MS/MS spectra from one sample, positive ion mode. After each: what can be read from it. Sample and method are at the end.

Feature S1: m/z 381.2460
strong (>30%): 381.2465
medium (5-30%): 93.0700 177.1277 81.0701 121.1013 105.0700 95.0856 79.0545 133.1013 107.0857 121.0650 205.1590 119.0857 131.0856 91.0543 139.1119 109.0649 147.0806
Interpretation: By mass alone: 139.1119 C9H15O+, 133.1013 C10H13+, 131.0856 C10H11+, 121.1013 C9H13+, 121.0650 C8H9O+, 119.0857 C9H11+, 109.0649 C7H9O+, 107.0857 C8H11+, 105.0700 C8H9+, 95.0856 C7H11+, 93.0700 C7H9+, 91.0543 C7H7+, 81.0701 C6H9+, 79.0545 C6H7+. Commonly read as 91.0543 (benzyl or tropylium), though other structures fit. RT = 491 s

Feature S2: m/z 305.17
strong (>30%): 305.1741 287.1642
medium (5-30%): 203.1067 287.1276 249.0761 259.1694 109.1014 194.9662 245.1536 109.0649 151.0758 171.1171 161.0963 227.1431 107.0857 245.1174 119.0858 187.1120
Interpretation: By mass alone: 171.1171 C13H15+, 119.0858 C9H11+, 109.1014 C8H13+, 109.0649 C7H9O+, 107.0857 C8H11+. RT = 494 s

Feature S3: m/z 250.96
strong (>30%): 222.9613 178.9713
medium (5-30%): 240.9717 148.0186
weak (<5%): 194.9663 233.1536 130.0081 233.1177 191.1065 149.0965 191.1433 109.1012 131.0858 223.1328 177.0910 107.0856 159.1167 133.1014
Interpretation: Reads as inorganic or metal-containing ion. RT = 502 s

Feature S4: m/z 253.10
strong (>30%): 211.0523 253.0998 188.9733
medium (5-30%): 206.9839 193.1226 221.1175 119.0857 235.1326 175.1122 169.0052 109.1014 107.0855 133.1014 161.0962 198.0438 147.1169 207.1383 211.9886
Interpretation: By mass alone: 147.1169 C11H15+, 133.1014 C10H13+, 119.0857 C9H11+, 109.1014 C8H13+, 107.0855 C8H11+. RT = 503 s

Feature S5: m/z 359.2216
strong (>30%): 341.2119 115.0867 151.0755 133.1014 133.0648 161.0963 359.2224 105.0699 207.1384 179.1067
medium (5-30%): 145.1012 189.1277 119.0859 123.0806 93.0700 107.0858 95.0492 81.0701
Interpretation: By mass alone: 145.1012 C11H13+, 133.1014 C10H13+, 123.0806 C8H11O+, 119.0859 C9H11+, 115.0867 C5H11N2O+, 107.0858 C8H11+, 105.0699 C8H9+, 95.0492 C6H7O+, 93.0700 C7H9+, 81.0701 C6H9+. RT = 503 s

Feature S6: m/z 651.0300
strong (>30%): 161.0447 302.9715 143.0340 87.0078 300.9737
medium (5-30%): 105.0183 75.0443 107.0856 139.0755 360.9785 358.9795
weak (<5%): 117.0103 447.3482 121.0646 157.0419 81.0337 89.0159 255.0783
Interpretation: By mass alone: 107.0856 C8H11+, 105.0183 C3H5O4+, 87.0078 C3H3O3+, 75.0443 C3H7O2+. RT = 504 s

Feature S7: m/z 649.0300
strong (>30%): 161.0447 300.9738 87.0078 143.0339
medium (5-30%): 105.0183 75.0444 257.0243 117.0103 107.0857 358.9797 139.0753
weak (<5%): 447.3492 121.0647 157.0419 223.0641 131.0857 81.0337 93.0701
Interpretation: By mass alone: 107.0857 C8H11+, 105.0183 C3H5O4+, 87.0078 C3H3O3+, 75.0444 C3H7O2+. RT = 504 s

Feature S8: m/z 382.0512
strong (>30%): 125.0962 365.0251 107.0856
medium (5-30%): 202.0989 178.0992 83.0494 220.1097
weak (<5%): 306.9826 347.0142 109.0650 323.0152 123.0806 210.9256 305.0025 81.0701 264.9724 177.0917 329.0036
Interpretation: By mass alone: 125.0962 C8H13O+, 107.0856 C8H11+, 83.0494 C5H7O+. RT = 505 s

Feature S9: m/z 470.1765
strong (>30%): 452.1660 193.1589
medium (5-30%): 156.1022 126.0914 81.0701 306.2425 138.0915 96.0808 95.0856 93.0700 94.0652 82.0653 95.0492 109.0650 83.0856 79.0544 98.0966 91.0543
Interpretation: By mass alone: 156.1022 C8H14NO2+, 138.0915 C8H12NO+, 126.0914 C7H12NO+, 109.0650 C7H9O+, 98.0966 C6H12N+, 96.0808 C6H10N+, 95.0856 C7H11+, 95.0492 C6H7O+, 94.0652 C6H8N+, 93.0700 C7H9+, 91.0543 C7H7+, 83.0856 C6H11+, 82.0653 C5H8N+, 81.0701 C6H9+, 79.0544 C6H7+. RT = 506 s

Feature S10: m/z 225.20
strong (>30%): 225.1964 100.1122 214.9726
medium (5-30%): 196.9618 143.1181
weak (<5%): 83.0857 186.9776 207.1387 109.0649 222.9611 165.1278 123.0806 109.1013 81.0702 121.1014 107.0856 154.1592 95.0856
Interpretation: Not annotated. RT = 509 s

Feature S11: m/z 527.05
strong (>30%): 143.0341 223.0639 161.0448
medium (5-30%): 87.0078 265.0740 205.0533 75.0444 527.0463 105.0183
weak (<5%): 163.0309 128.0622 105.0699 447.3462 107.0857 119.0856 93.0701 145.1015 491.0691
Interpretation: By mass alone: 105.0183 C3H5O4+, 87.0078 C3H3O3+, 75.0444 C3H7O2+. RT = 512 s

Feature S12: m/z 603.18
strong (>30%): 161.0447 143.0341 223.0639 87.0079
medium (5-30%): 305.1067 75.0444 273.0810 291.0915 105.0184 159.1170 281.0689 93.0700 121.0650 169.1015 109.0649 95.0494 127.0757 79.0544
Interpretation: By mass alone: 169.1015 C13H13+, 159.1170 C12H15+, 127.0757 C7H11O2+, 121.0650 C8H9O+, 109.0649 C7H9O+, 105.0184 C3H5O4+, 95.0494 C6H7O+, 93.0700 C7H9+, 87.0079 C3H3O3+, 79.0544 C6H7+, 75.0444 C3H7O2+. RT = 512 s

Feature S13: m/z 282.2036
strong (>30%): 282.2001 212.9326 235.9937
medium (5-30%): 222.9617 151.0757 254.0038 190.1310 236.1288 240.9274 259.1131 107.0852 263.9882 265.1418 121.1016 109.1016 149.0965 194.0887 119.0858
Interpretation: No annotation. RT = 514 s

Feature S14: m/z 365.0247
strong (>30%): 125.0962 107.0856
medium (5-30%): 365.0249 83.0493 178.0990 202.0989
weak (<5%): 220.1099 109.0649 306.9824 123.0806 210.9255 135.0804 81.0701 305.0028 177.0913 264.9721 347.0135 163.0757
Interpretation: By mass alone: 125.0962 C8H13O+, 107.0856 C8H11+, 83.0493 C5H7O+. RT = 516 s

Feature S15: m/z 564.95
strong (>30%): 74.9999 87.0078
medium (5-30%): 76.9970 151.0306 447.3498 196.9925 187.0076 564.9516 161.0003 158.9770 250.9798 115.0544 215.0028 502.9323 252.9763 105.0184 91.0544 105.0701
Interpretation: By mass alone: 115.0544 C9H7+, 105.0701 C8H9+, 105.0184 C3H5O4+, 91.0544 C7H7+, 87.0078 C3H3O3+. RT = 517 s

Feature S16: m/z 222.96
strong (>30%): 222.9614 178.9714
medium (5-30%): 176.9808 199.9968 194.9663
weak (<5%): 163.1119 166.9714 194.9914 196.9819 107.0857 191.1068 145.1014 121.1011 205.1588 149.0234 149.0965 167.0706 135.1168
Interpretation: Reads as inorganic or metal-containing ion. This scan alone may not settle the call. RT = 519 s

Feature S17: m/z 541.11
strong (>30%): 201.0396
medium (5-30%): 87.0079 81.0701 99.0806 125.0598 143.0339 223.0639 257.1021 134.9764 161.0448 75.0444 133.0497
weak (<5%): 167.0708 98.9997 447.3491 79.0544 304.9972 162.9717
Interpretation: By mass alone: 125.0598 C7H9O2+, 99.0806 C6H11O+, 87.0079 C3H3O3+, 81.0701 C6H9+, 75.0444 C3H7O2+. RT = 519 s

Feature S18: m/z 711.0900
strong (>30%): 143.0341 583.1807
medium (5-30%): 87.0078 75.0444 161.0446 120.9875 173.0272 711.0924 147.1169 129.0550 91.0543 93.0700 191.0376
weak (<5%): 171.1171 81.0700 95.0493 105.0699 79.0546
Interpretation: By mass alone: 147.1169 C11H15+, 129.0550 C6H9O3+, 93.0700 C7H9+, 91.0543 C7H7+, 87.0078 C3H3O3+, 75.0444 C3H7O2+. RT = 519 s

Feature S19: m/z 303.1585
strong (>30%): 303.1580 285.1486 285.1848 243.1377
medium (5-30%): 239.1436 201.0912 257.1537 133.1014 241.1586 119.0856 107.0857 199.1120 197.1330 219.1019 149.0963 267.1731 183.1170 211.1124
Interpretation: By mass alone: 149.0963 C10H13O+, 133.1014 C10H13+, 119.0856 C9H11+, 107.0857 C8H11+. RT = 521 s

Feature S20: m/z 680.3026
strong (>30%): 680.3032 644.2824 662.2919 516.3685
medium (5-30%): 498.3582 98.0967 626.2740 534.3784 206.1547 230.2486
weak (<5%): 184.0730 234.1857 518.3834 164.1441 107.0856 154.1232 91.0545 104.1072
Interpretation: By mass alone: 164.1441 C11H18N+, 98.0967 C6H12N+. RT = 528 s

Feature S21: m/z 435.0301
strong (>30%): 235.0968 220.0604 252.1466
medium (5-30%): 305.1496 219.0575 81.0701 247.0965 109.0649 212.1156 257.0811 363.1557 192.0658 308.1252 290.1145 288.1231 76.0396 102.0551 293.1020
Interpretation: By mass alone: 109.0649 C7H9O+, 102.0551 C4H8NO2+, 81.0701 C6H9+, 76.0396 C2H6NO2+. RT = 529 s

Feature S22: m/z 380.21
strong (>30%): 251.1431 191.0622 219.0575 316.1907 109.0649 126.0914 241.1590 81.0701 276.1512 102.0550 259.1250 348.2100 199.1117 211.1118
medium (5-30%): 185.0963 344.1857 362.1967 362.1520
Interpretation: By mass alone: 126.0914 C7H12NO+, 109.0649 C7H9O+, 102.0550 C4H8NO2+, 81.0701 C6H9+. RT = 530 s

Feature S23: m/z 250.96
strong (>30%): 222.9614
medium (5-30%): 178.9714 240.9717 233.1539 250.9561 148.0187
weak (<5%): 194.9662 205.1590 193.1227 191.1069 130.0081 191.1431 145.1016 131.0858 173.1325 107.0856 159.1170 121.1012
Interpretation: Reads as inorganic or metal-containing ion. RT = 530 s

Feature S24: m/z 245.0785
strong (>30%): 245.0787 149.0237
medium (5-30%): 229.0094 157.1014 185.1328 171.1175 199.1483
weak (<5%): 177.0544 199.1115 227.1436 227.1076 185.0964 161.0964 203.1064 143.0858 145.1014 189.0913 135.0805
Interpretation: By mass alone: 145.1014 C11H13+, 143.0858 C11H11+. RT = 542 s

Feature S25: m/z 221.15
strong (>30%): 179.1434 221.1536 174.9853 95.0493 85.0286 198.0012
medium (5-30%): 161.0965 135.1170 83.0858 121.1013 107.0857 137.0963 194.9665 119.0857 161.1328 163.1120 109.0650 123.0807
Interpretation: By mass alone: 85.0286 C4H5O2+, 83.0858 C6H11+. RT = 543 s

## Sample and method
Source given for the study: Pseudonitzschia
Acquired on: Q-Exactive
Setting: coastal seawater site
Extract: unfiltered
Material: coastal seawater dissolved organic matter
Project: Pseudonitzschia Metabolomes
Tags: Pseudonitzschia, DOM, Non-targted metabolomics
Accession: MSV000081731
